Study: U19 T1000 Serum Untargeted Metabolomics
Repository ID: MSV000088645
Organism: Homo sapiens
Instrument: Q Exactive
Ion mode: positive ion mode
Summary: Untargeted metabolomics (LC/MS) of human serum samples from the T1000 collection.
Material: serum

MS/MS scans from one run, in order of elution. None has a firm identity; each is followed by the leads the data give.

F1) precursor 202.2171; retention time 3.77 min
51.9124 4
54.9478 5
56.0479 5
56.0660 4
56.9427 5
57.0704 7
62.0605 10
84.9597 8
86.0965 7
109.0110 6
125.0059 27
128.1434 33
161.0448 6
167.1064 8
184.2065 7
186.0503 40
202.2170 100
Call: C12H28NO+; most likely C12H27NO as [M+H]+. No structure assigned.

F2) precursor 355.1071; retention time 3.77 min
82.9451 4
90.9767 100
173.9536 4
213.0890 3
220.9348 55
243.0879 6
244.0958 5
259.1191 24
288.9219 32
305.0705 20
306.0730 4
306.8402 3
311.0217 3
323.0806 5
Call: Composition C14H19N4O5S+; not identified further. This scan alone may not settle the call. Some main peaks are unassigned, so the spectrum may be mixed.

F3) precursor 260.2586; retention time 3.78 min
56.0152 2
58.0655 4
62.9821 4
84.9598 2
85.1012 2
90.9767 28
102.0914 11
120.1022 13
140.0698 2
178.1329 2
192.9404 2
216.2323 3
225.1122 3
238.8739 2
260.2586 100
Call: Tentative composition C15H34NO2+.

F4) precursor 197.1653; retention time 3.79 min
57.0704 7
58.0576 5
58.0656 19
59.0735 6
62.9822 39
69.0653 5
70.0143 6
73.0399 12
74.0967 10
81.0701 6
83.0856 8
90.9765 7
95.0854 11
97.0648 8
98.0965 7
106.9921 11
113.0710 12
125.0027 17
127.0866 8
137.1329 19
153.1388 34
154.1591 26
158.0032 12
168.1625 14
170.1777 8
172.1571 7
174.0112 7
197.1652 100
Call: Tentative composition C11H21N2O+.
Peaks: 57.0704: C4H9+ (loss of C7H12N2O); 58.0656: C3H8N+ (loss of C8H13NO); 73.0399: C2H5N2O+ (loss of C9H16); 74.0967: C4H12N+ (loss of C7H9NO); 81.0701: C6H9+ (loss of C5H12N2O); 83.0856: C6H11+ (loss of C5H10N2O); 95.0854: C7H11+ (loss of C4H10N2O); 97.0648: C6H9O+ (loss of C5H12N2); 98.0965: C6H12N+ (loss of C5H9NO); 113.0710: C5H9N2O+ (loss of C6H12); 127.0866: C6H11N2O+ (loss of C5H10); 137.1329: C10H17+ (loss of CH4N2O); 153.1388: C9H17N2+ (loss of C2H4O); 154.1591: C10H20N+ (loss of HNCO); 197.1652: C11H21N2O+ (precursor)
Candidates for C11H20N2O [M+H]+, with the chance of each: CC(C)=CCCC(C)=CCNC(N)=O (in silico) 0.15; not listed 0.85

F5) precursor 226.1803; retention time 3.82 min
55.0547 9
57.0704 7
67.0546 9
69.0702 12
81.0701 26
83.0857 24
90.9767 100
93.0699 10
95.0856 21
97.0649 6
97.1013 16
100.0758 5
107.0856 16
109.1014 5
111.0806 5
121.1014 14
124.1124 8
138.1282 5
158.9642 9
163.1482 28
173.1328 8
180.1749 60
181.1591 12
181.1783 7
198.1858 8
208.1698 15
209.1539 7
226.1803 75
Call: Tentative composition C13H24NO2+.
Peaks: 55.0547: C4H7+ (loss of C9H17NO2); 57.0704: C4H9+ (loss of C9H15NO2); 67.0546: C5H7+ (loss of C8H17NO2); 69.0702: C5H9+ (loss of C8H15NO2); 81.0701: C6H9+ (loss of C7H15NO2); 83.0857: C6H11+ (loss of C7H13NO2); 93.0699: C7H9+ (loss of C6H15NO2); 95.0856: C7H11+ (loss of C6H13NO2); 97.0649: C6H9O+ (loss of C7H15NO); 97.1013: C7H13+ (loss of C6H11NO2); 100.0758: C5H10NO+ (loss of C8H14O); 107.0856: C8H11+ (loss of C5H13NO2); 109.1014: C8H13+ (loss of C5H11NO2); 111.0806: C7H11O+ (loss of C6H13NO); 121.1014: C9H13+ (loss of C4H11NO2); 124.1124: C8H14N+ (loss of C5H10O2); 138.1282: C9H16N+ (loss of C4H8O2); 163.1482: C12H19+ (loss of CH5NO2); 173.1328: C13H17+ (loss of 2 H2O + NH3); 180.1749: C12H22N+ (loss of CH2O2); 181.1591: C12H21O+ (loss of CH3NO); 198.1858: C12H24NO+ (loss of CO); 208.1698: C13H22NO+ (loss of H2O); 209.1539: C13H21O2+ (loss of NH3); 226.1803: C13H24NO2+ (precursor)

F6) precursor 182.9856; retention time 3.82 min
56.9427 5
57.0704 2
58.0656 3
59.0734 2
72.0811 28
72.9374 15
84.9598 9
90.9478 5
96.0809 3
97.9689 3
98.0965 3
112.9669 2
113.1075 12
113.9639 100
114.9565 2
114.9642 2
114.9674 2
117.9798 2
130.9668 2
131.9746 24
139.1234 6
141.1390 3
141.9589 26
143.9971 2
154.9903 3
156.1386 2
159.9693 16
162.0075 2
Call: Reads as iron adduct ion (FeC5H7N2O2+).

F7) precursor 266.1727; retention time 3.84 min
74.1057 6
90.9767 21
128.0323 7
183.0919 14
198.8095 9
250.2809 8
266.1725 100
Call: Composition C13H25NNaO3+; not identified further. Another ion of the same compound would help confirm this.

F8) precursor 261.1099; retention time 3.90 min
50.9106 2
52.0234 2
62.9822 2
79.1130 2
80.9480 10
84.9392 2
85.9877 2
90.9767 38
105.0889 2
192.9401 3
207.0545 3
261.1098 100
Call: Reads as inorganic or metal-containing ion.

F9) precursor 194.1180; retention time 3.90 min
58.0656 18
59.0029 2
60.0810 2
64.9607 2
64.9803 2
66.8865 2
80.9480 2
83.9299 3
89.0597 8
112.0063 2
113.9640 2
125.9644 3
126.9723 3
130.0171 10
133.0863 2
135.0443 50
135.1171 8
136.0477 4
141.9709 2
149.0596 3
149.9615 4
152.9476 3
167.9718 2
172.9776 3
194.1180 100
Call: Tentative composition C11H16NO2+.
Peaks: 58.0656: C3H8N+ (loss of C8H8O2); 135.0443: C8H7O2+ (loss of C3H9N); 135.1171: C10H15+ (loss of CHNO2); 149.0596: C9H9O2+ (loss of C2H7N); 194.1180: C11H16NO2+ (precursor)
Candidates, with the chance of each: (3-carboxyphenyl)methyl-trimethylazanium, C[N+](C)(C)Cc1cccc(C(=O)O)c1 as [M]+ 0.34; (4-carboxyphenyl)methyl-trimethylazanium, C[N+](C)(C)Cc1ccc(C(=O)O)cc1 as [M]+ 0.12; 1,3-Benzodioxolylbutanamine, CCC(N)Cc1ccc2c(c1)OCO2 as [M+H]+ 0.05; not listed 0.49

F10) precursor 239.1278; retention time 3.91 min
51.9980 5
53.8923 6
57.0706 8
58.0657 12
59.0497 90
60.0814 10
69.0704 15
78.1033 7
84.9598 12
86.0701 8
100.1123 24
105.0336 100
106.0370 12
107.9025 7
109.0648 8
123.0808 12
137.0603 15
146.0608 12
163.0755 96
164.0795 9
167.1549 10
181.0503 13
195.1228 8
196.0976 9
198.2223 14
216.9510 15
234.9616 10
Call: C13H19O4+; most likely C13H18O4 as [M+H]+. No structure assigned. This scan alone may not settle the call.
Peaks: 57.0706: C4H9+ (loss of C9H10O4); 59.0497: C3H7O+ (loss of C10H12O3); 69.0704: C5H9+ (loss of C8H10O4); 105.0336: C7H5O+ (loss of C6H14O3); 109.0648: C7H9O+ (loss of C6H10O3); 123.0808: C8H11O+ (loss of C5H8O3); 137.0603: C8H9O2+ (loss of C5H10O2); 163.0755: C10H11O2+ (loss of C3H8O2); 181.0503: C9H9O4+ (loss of C4H10)

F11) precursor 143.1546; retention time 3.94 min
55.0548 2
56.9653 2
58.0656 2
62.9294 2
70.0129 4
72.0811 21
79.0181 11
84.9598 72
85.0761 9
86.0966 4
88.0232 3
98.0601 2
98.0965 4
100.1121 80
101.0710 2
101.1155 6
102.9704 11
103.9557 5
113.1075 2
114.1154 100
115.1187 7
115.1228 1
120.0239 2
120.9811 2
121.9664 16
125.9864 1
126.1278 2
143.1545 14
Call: C8H19N2+; most likely C8H18N2 as [M+H]+. No structure assigned.
Peaks: 72.0811: C4H10N+ (loss of C4H9N); 85.0761: C4H9N2+ (loss of C4H10); 100.1121: C6H14N+ (loss of C2H5N); 143.1545: C8H19N2+ (precursor)

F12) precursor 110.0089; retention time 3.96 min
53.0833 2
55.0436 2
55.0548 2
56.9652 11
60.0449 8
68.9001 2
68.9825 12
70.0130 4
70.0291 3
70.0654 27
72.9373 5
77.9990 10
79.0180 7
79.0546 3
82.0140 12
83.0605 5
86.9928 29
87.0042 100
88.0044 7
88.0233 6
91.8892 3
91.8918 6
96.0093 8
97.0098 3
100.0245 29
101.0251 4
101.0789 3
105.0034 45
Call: Reads as magnesium adduct ion (MgC3H4NO2+).

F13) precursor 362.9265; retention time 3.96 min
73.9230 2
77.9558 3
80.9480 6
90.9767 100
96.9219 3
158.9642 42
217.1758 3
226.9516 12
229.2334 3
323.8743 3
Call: Reads as salt cluster ion (C5H5O10Na6+).

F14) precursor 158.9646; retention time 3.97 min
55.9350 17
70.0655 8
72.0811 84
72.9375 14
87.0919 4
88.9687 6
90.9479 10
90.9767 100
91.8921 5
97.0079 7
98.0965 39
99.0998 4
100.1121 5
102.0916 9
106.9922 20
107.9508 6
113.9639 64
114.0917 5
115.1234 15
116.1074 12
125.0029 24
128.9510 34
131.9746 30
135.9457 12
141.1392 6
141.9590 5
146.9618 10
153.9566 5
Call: Reads as inorganic or metal-containing ion. This scan alone may not settle the call.

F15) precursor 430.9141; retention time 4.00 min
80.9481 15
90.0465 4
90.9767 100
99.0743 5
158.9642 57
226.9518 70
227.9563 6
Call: Reads as salt cluster ion (C6H6O12Na7+).

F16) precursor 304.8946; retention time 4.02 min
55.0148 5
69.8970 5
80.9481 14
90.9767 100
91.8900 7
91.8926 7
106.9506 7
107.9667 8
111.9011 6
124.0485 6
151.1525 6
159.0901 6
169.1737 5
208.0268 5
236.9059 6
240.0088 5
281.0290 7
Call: Reads as inorganic or metal-containing ion. This scan alone may not settle the call.

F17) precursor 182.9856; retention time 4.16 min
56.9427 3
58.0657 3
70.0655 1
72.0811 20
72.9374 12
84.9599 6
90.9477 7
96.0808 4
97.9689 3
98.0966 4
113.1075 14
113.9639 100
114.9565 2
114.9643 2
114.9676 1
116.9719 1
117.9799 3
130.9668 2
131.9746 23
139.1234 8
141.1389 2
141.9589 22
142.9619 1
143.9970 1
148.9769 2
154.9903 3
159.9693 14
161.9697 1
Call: Reads as inorganic or metal-containing ion.

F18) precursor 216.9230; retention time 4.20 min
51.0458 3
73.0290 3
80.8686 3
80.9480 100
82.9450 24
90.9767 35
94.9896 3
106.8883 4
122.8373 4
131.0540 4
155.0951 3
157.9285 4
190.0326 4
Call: Reads as salt cluster ion (C2O2ClF3Na3+).

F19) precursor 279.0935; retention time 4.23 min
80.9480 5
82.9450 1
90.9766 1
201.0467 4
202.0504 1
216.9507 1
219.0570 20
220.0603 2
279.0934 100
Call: Tentative composition C18H16OP+.
